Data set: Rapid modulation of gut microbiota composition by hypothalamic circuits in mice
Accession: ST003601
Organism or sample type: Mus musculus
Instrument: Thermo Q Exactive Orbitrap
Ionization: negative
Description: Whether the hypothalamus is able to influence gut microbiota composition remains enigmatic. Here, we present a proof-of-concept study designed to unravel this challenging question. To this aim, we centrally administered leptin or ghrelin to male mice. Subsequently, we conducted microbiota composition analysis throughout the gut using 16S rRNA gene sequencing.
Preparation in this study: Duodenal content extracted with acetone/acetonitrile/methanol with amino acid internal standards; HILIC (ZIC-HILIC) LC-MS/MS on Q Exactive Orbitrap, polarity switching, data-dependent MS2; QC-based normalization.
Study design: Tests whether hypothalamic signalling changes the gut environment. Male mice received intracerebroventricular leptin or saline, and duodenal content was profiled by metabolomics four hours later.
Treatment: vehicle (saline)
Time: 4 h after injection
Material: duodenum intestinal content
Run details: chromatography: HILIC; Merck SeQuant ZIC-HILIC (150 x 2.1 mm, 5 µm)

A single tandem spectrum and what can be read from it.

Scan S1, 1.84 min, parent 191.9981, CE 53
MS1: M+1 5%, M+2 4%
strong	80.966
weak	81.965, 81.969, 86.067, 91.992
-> Reads as inorganic or metal-containing ion. (p = 0.65)
